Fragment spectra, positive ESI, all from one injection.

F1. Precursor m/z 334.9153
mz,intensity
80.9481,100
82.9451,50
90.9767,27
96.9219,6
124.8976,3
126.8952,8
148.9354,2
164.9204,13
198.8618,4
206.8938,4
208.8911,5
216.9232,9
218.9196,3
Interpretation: Likely inorganic or metal-containing ion. Retention time: 0.6 min.

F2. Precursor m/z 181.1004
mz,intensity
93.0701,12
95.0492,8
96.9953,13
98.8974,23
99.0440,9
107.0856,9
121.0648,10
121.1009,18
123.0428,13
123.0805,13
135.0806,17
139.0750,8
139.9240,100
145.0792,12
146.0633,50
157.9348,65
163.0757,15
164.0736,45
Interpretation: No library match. No formula scored well. Losses from the precursor: NH3 to 164.0736, H2O + NH3 to 146.0633, 2 H2O to 145.0792. Small ions: 107.0856 C8H11+, 93.0701 C7H9+. Retention time: 0.6 min.

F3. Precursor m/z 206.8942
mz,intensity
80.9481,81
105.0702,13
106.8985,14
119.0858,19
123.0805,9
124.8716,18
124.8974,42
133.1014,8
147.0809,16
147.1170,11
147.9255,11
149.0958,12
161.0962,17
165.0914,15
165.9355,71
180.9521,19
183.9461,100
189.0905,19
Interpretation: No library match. No formula scored well. Retention time: 0.7 min.

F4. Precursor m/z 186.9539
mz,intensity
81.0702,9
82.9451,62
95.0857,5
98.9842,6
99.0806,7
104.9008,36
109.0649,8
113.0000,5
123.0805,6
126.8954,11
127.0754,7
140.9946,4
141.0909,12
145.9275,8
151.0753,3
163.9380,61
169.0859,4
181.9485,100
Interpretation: Likely inorganic or metal-containing ion. Retention time: 0.7 min.

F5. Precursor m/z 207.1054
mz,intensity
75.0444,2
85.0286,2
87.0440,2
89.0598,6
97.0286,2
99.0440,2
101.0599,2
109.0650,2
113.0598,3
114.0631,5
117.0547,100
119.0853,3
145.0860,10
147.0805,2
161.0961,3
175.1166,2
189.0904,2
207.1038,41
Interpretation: Tentative composition C9H19O3S+. This ion alone may not settle the call. Retention time: 0.9 min.
Peak formulas, by exact mass: 207.1038 precursor | 145.0860 C7H13O3+ (loss of C2H6S) | 117.0547 C5H9O3+ (loss of C4H10S) | 89.0598 C4H9O2+

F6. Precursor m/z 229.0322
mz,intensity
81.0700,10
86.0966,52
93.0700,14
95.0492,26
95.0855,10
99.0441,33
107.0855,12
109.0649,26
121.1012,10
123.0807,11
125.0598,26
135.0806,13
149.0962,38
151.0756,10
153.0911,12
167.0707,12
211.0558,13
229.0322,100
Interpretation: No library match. No formula scored well. Small ions: 99.0441 C5H7O2+. Retention time: 1.2 min.

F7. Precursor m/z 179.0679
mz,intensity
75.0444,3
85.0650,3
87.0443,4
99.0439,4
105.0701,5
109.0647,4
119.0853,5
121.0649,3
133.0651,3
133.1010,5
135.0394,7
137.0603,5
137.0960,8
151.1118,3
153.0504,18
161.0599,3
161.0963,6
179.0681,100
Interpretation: The ion is C8H12NaO3+. This ion alone may not settle the call. Retention time: 1.4 min.

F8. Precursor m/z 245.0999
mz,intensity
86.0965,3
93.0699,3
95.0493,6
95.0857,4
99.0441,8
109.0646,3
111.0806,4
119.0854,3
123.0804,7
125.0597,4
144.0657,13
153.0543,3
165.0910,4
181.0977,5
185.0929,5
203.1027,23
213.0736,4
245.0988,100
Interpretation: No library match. No formula scored well. Losses from the precursor: CH4O to 213.0736. Small ions: 153.0543 C8H9O3+, 119.0854 C9H11+, 109.0646 C7H9O+, 95.0857 C7H11+, 95.0493 C6H7O+, 93.0699 C7H9+, 86.0965 C5H12N+. Retention time: 1.5 min.

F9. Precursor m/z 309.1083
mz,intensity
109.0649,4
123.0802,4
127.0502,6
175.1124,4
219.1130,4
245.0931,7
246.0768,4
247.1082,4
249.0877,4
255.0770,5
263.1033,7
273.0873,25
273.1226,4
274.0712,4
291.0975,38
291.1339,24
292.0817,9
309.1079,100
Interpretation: C14H17N2O6+; most likely C14H16N2O6 as [M+H]+. No structure assigned. Retention time: 1.6 min.
Peak formulas, by exact mass: 309.1079 precursor | 292.0817 C14H14NO6+ (loss of NH3) | 291.0975 C14H15N2O5+ (loss of H2O) | 274.0712 C14H12NO5+ (loss of H2O + NH3) | 273.0873 C14H13N2O4+ (loss of 2 H2O) | 263.1033 C13H15N2O4+ (loss of CH2O2) | 255.0770 C14H11N2O3+ (loss of 3 H2O) | 249.0877 C12H13N2O4+ (loss of C2H4O2) | 247.1082 C13H15N2O3+ (loss of CH2O3) | 246.0768 C13H12NO4+ (loss of CH5NO2) | 245.0931 C13H13N2O3+ (loss of CH2O2 + H2O) | 219.1130 C12H15N2O2+ (loss of C2H2O4) | 175.1124 C12H15O+ | 127.0502 C5H7N2O2+ | 109.0649 C7H9O+
Candidates for C14H16N2O6 [M+H]+, with the chance of each: Indicaxanthin, O=C([O-])C1=CC(=CC=[N+]2CCCC2C(=O)O)CC(C(=O)O)N1, p=0.10 | other, p=0.90

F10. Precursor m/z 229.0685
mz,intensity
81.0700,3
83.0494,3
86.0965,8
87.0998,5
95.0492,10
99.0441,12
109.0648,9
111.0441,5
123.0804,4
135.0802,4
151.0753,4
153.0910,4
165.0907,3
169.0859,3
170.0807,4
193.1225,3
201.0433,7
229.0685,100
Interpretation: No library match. No formula scored well. Small ions: 99.0441 C5H7O2+, 83.0494 C5H7O+. Retention time: 1.7 min.

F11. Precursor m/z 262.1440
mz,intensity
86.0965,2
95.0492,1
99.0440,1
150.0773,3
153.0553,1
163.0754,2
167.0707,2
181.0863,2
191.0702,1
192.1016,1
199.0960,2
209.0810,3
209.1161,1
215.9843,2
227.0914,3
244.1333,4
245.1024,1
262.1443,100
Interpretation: C15H20NO3+; most likely C15H19NO3 as [M+H]+. No structure assigned. Retention time: 2.0 min.
Peak formulas, by exact mass: 262.1443 precursor | 244.1333 C15H18NO2+ (loss of H2O) | 192.1016 C11H14NO2+ (loss of C4H6O) | 191.0702 C11H11O3+ (loss of C4H9N) | 181.0863 C10H13O3+ (loss of C5H7N) | 167.0707 C9H11O3+ (loss of C6H9N) | 163.0754 C10H11O2+ (loss of C5H9NO) | 153.0553 C8H9O3+ | 99.0440 C5H7O2+ | 95.0492 C6H7O+ | 86.0965 C5H12N+

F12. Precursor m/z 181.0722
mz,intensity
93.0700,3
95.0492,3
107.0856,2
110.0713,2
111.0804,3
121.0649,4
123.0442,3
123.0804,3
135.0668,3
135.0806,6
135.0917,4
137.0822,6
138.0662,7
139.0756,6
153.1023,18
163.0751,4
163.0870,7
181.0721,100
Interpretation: Tentative composition C7H9N4O2+. Retention time: 2.1 min.

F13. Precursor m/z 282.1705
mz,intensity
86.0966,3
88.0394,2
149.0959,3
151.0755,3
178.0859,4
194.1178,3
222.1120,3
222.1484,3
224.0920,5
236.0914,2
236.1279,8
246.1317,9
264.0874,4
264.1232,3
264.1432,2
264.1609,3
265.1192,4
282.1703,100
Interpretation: C15H24NO4+; most likely C15H23NO4 as [M+H]+. No structure assigned. Retention time: 2.1 min.
Peak formulas, by exact mass: 282.1703 precursor | 236.1279 C13H18NO3+ (loss of C2H6O) | 224.0920 C11H14NO4+ (loss of C4H10) | 222.1484 C13H20NO2+ (loss of C2H4O2) | 222.1120 C12H16NO3+ (loss of C3H8O) | 194.1178 C11H16NO2+ (loss of C4H8O2) | 178.0859 C10H12NO2+ | 151.0755 C9H11O2+ | 88.0394 C3H6NO2+ | 86.0966 C5H12N+

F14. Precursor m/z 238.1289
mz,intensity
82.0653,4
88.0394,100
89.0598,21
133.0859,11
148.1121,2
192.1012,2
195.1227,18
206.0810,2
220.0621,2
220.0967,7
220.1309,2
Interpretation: [M+H]+ of C9H19NO6, probably 2-[2-[2-(2-hydroxyethoxy)ethoxy]ethoxy]ethyl carbamate, NC(=O)OCCOCCOCCOCCO. Class: Carboxylic acids and derivatives. Retention time: 2.3 min.
Peak formulas, by exact mass: 195.1227 C8H19O5+ (loss of HNCO) | 89.0598 C4H9O2+ (piece *CCOCCO) | 88.0394 C3H6NO2+
Candidates for C9H19NO6 [M+H]+, with the chance of each: 2-[2-[2-(2-hydroxyethoxy)ethoxy]ethoxy]ethyl carbamate, NC(=O)OCCOCCOCCOCCO, p=0.74 | other, p=0.26

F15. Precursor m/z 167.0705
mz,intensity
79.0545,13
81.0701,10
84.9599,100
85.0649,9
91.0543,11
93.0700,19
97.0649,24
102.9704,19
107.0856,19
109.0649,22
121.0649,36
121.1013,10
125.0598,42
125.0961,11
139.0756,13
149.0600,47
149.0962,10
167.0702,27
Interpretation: C9H11O3+; most likely C9H10O3 as [M+H]+. No structure assigned. Retention time: 2.4 min.
Peak formulas, by exact mass: 167.0702 precursor | 149.0600 C9H9O2+ (loss of H2O) | 139.0756 C8H11O2+ (loss of CO) | 125.0598 C7H9O2+ (loss of C2H2O) | 121.0649 C8H9O+ (loss of CH2O2) | 109.0649 C7H9O+ (loss of C2H2O2) | 97.0649 C6H9O+ (loss of C3H2O2) | 93.0700 C7H9+ (loss of C2H2O3) | 91.0543 C7H7+ (loss of C2H4O3) | 85.0649 C5H9O+ (loss of C4H2O2) | 81.0701 C6H9+ (loss of C3H2O3) | 79.0545 C6H7+ (loss of C3H4O3)
Candidates for C9H10O3 [M+H]+, with the chance of each: 3-phenyllactic acid, O=C(O)C(O)Cc1ccccc1, p=0.06 | 3-[5-(hydroxymethyl)furan-2-yl]-2-methylprop-2-enal, CC(C=O)=Cc1ccc(CO)o1, p=0.04 | other, p=0.90

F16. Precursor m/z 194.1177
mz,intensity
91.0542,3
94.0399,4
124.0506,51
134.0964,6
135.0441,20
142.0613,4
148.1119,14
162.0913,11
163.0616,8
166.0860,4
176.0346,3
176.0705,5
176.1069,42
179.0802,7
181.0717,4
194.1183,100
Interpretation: C11H16NO2+; most likely C11H15NO2 as [M+H]+. No structure assigned. Retention time: 2.4 min.
Peak formulas, by exact mass: 194.1183 precursor | 176.1069 C11H14NO+ (loss of H2O) | 166.0860 C9H12NO2+ (loss of C2H4) | 162.0913 C10H12NO+ (loss of CH4O) | 148.1119 C10H14N+ (loss of CH2O2) | 135.0441 C8H7O2+ (loss of C3H9N) | 134.0964 C9H12N+ (loss of C2H4O2) | 91.0542 C7H7+

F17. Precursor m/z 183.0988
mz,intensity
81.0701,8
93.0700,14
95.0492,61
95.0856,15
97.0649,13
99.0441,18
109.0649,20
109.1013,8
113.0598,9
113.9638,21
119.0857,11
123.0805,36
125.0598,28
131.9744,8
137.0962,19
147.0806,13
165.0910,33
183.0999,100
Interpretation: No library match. No formula scored well. Small ions: 125.0598 C7H9O2+, 113.0598 C6H9O2+, 109.0649 C7H9O+. Retention time: 2.5 min.

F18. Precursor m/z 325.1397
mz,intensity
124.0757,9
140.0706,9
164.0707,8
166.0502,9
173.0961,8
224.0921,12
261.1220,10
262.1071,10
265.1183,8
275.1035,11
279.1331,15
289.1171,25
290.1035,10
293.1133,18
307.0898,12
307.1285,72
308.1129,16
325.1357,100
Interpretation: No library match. No formula scored well. Losses from the precursor: NH3 to 308.1129, H2O to 307.1285, CH4O to 293.1133, 2 H2O to 289.1171. Small ions: 140.0706 C7H10NO2+, 124.0757 C7H10NO+. Retention time: 2.7 min.

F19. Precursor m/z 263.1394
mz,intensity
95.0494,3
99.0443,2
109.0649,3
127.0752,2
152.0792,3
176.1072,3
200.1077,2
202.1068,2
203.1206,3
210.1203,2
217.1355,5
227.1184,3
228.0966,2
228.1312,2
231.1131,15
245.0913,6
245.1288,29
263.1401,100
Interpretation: C14H19N2O3+; most likely C14H18N2O3 as [M+H]+. No structure assigned. Retention time: 2.8 min.
Peak formulas, by exact mass: 263.1401 precursor | 245.1288 C14H17N2O2+ (loss of H2O) | 231.1131 C13H15N2O2+ (loss of CH4O) | 227.1184 C14H15N2O+ (loss of 2 H2O) | 200.1077 C13H14NO+ (loss of CH5NO2) | 176.1072 C11H14NO+ (loss of C3H5NO2) | 127.0752 C7H11O2+ | 109.0649 C7H9O+ | 99.0443 C5H7O2+ | 95.0494 C6H7O+

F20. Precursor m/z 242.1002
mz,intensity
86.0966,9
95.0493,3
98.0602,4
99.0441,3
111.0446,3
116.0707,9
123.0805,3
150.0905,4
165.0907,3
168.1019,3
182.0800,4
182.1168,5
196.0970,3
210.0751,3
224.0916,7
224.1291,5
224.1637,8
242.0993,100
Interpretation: Tentative composition C9H17NNaO5+. This ion alone may not settle the call. Retention time: 2.9 min.
Peak formulas, by exact mass: 242.0993 precursor | 168.1019 C9H14NO2+ (loss of H3NaO3) | 150.0905 C9H12NO+ (loss of H5NaO4) | 116.0707 C5H10NO2+ | 111.0446 C6H7O2+ | 99.0441 C5H7O2+ | 98.0602 C5H8NO+ | 95.0493 C6H7O+ | 86.0966 C5H12N+

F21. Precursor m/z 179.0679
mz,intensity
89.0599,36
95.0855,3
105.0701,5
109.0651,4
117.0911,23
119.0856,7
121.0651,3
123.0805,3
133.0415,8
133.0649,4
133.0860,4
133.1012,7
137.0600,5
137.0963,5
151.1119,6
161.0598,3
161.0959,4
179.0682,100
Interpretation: Tentative composition C8H12NaO3+. This scan alone may not settle the call. Retention time: 3.0 min.

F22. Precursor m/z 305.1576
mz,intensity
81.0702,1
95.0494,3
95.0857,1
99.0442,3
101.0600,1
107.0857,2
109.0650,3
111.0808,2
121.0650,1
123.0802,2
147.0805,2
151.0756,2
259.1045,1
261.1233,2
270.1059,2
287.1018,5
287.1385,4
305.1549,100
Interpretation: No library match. No formula scored well. Small ions: 151.0756 C9H11O2+, 121.0650 C8H9O+, 111.0808 C7H11O+, 109.0650 C7H9O+, 107.0857 C8H11+, 101.0600 C5H9O2+, 99.0442 C5H7O2+, 95.0857 C7H11+, 95.0494 C6H7O+, 81.0702 C6H9+. Retention time: 3.0 min.

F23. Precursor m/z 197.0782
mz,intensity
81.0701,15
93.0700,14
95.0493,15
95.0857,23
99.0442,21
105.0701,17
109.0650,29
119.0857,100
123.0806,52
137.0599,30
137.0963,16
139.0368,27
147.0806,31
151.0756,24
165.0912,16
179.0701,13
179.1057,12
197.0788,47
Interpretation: Tentative composition C8H14NaO4+. This ion alone may not settle the call. Retention time: 3.1 min.
Peak formulas, by exact mass: 197.0788 precursor | 139.0368 C5H8NaO3+ (loss of C3H6O) | 137.0599 C8H9O2+ (loss of H5NaO2) | 109.0650 C7H9O+ (loss of CH5NaO3) | 105.0701 C8H9+ (loss of H5NaO4) | 99.0442 C5H7O2+ (loss of C3H7NaO2) | 95.0857 C7H11+ | 95.0493 C6H7O+ | 93.0700 C7H9+ | 81.0701 C6H9+

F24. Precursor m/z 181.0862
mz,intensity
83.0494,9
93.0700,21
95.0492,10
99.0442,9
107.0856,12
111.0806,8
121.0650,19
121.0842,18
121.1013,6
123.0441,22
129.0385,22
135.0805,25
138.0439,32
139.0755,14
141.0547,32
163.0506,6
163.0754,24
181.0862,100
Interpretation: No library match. No formula scored well. Losses from the precursor: H2O to 163.0754, C2H2O to 139.0755, C2H4O2 to 121.0650, C2H2O3 to 107.0856. Small ions: 141.0547 C7H9O3+, 139.0755 C8H11O2+, 123.0441 C7H7O2+, 121.0650 C8H9O+, 111.0806 C7H11O+, 107.0856 C8H11+, 99.0442 C5H7O2+, 95.0492 C6H7O+, 93.0700 C7H9+, 83.0494 C5H7O+. Retention time: 3.1 min.

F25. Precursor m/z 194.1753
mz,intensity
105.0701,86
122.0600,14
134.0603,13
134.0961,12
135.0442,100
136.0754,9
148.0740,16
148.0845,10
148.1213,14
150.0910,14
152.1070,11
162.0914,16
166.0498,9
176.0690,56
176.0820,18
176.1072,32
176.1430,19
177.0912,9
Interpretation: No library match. No formula scored well. Retention time: 3.2 min.

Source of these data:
Source given for the study: environmental samples
MS platform: Q Exactive
Preparation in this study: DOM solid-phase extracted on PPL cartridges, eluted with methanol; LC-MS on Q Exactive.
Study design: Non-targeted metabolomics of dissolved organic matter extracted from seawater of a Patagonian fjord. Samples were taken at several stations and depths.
Setting: water depth 25 m
Material: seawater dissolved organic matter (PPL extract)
Extract: PPL solid-phase extraction, methanol
Data set: DOM - Patagonia Fjord
Accession: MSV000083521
